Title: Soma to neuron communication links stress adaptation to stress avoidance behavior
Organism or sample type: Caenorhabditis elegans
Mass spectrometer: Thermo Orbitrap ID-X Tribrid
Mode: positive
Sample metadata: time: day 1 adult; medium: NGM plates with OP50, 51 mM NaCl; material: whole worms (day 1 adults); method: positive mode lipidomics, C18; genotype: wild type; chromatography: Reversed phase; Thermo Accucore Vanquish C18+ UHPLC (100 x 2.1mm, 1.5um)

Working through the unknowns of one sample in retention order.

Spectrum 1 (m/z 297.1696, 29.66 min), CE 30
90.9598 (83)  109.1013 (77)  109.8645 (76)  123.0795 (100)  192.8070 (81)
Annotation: Ion formula probably C16H25O5+. This ion alone may not settle the call. Some main peaks are unassigned, so the spectrum may be mixed. The spectrum may be mixed.

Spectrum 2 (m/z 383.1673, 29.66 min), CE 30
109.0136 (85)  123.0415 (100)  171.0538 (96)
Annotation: Ion formula probably C17H28NaO8+. This ion alone may not settle the call. (p = 0.89) The spectrum may be mixed.
Annotated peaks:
- 109.0136 C2H5O5+
- 123.0415 C5H8NaO2+

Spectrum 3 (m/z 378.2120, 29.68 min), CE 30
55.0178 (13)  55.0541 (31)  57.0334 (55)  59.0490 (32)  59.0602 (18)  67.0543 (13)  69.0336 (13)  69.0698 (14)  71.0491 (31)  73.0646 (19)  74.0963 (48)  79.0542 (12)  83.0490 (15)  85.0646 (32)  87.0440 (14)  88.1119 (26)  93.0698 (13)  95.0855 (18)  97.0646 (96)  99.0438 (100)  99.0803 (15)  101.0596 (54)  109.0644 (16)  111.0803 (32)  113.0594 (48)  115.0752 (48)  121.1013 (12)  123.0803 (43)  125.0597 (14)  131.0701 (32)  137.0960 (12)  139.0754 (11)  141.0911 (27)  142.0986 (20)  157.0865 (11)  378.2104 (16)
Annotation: Ion formula probably C17H32NO8+. A better scan would help confirm this. (p = 0.89).
Annotated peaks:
- 55.0178 C3H3O+
- 55.0541 C4H7+
- 57.0334 C3H5O+
- 59.0490 C3H7O+
- 67.0543 C5H7+
- 69.0336 C4H5O+
- 69.0698 C5H9+
- 71.0491 C4H7O+
- 73.0646 C4H9O+
- 79.0542 C6H7+
- 83.0490 C5H7O+
- 85.0646 C5H9O+
- 87.0440 C4H7O2+
- 93.0698 C7H9+
- 95.0855 C7H11+
- 97.0646 C6H9O+
- 99.0438 C5H7O2+
- 99.0803 C6H11O+
- 101.0596 C5H9O2+
- 109.0644 C7H9O+
- 111.0803 C7H11O+
- 113.0594 C6H9O2+
- 115.0752 C6H11O2+
- 121.1013 C9H13+
- 123.0803 C8H11O+
- 125.0597 C7H9O2+
- 131.0701 C6H11O3+
- 137.0960 C9H13O+
- 139.0754 C8H11O2+
- 141.0911 C8H13O2+
- 157.0865 C8H13O3+
- 378.2104 C17H32NO8+ (precursor)

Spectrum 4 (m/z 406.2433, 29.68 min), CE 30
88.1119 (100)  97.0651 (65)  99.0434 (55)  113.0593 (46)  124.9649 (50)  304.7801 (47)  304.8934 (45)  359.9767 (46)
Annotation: Ion formula probably C19H36NO8+. A better scan would help confirm this. (p = 0.75).
Annotated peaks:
- 97.0651 C6H9O+
- 99.0434 C5H7O2+
- 113.0593 C6H9O2+

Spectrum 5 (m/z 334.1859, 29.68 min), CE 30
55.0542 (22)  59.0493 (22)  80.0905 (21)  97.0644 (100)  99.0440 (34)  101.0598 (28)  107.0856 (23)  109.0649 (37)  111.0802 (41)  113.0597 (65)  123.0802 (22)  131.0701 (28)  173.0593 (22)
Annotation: Ion C15H28NO7+, likely [M+NH4]+ of C15H24O7; structure open. (p = 0.77) The spectrum may be mixed.
Annotated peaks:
- 55.0542 C4H7+
- 59.0493 C3H7O+
- 97.0644 C6H9O+
- 99.0440 C5H7O2+
- 101.0598 C5H9O2+
- 107.0856 C8H11+
- 109.0649 C7H9O+
- 111.0802 C7H11O+
- 113.0597 C6H9O2+
- 123.0802 C8H11O+
- 131.0701 C6H11O3+
- 173.0593 C11H9O2+

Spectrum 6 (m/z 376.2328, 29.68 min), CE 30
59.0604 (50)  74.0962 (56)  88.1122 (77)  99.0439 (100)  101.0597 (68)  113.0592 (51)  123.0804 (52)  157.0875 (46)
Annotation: Ion formula probably C18H34NO7+. A better scan would help confirm this. (p = 0.79).
Annotated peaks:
- 74.0962 C4H12N+
- 88.1122 C5H14N+
- 99.0439 C5H7O2+
- 101.0597 C5H9O2+
- 113.0592 C6H9O2+
- 123.0804 C8H11O+
- 157.0875 C11H11N+•

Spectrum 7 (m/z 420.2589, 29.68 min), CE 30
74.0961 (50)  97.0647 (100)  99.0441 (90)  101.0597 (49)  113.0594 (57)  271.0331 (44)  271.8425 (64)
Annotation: Ion formula probably C20H38NO8+. (p = 0.77).
Annotated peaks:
- 74.0961 C4H12N+
- 97.0647 C6H9O+
- 99.0441 C5H7O2+
- 101.0597 C5H9O2+
- 113.0594 C6H9O2+

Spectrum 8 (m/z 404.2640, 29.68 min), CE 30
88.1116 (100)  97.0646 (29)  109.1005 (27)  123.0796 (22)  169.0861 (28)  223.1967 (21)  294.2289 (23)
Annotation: Ion formula probably C20H38NO7+. A better scan would help confirm this. (p = 0.88).
Annotated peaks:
- 88.1116 C5H14N+
- 97.0646 C6H9O+
- 109.1005 C8H13+
- 123.0796 C8H11O+
- 169.0861 C9H13O3+

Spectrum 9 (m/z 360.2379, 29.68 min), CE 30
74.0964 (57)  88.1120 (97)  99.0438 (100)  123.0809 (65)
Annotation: Ion formula probably C18H34NO6+. (p = 0.90).
Annotated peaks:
- 74.0964 C4H12N+
- 88.1120 C5H14N+
- 99.0438 C5H7O2+
- 123.0809 C8H11O+

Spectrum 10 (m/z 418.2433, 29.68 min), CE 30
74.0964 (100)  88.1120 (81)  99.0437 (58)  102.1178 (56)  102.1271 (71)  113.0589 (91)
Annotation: Ion formula probably C20H36NO8+. A better scan would help confirm this. (p = 0.83) The spectrum may be mixed.
Annotated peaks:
- 74.0964 C4H12N+
- 88.1120 C5H14N+
- 99.0437 C5H7O2+
- 102.1271 C6H16N+
- 113.0589 C6H9O2+

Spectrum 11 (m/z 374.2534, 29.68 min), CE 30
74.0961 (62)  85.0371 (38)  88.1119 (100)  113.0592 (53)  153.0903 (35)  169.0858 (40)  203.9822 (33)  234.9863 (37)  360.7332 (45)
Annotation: Ion formula probably C19H36NO6+. A better scan would help confirm this. (p = 0.88) The spectrum may be mixed.
Annotated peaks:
- 74.0961 C4H12N+
- 88.1119 C5H14N+
- 113.0592 C6H9O2+
- 153.0903 C9H13O2+
- 169.0858 C9H13O3+

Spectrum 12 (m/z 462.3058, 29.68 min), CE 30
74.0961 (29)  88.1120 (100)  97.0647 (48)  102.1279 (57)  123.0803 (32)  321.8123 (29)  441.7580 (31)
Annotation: Ion formula probably C23H44NO8+. This ion alone may not settle the call. (p = 0.66) The spectrum may be mixed.
Annotated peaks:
- 74.0961 C4H12N+
- 88.1120 C5H14N+
- 97.0647 C6H9O+
- 102.1279 C6H16N+
- 123.0803 C8H11O+

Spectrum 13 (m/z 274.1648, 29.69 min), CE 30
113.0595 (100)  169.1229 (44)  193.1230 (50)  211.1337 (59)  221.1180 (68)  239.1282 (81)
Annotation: The ion is C13H24NO5+. A better scan would help confirm this. (p = 0.94).
Annotated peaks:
- 113.0595 C6H9O2+
- 169.1229 C10H17O2+
- 239.1282 C13H19O4+ (loss of H2O + NH3)

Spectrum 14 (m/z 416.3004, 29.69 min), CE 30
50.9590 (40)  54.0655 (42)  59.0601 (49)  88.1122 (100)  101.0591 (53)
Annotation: Ion formula probably C22H42NO6+. A better scan would help confirm this. (p = 0.71) The spectrum may be mixed.
Annotated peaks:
- 88.1122 C5H14N+
- 101.0591 C5H9O2+

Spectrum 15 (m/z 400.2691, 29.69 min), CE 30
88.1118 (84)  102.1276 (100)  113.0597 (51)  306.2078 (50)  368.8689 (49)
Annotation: Ion formula probably C21H38NO6+. This ion alone may not settle the call. (p = 0.84) The spectrum may be mixed.
Annotated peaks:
- 88.1118 C5H14N+
- 102.1276 C6H16N+
- 113.0597 C6H9O2+

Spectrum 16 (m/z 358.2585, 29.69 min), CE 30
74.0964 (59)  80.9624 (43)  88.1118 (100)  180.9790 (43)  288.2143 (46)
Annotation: The ion is C19H36NO5+. A better scan would help confirm this. (p = 0.91) The spectrum may be mixed.
Annotated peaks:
- 74.0964 C4H12N+
- 88.1118 C5H14N+
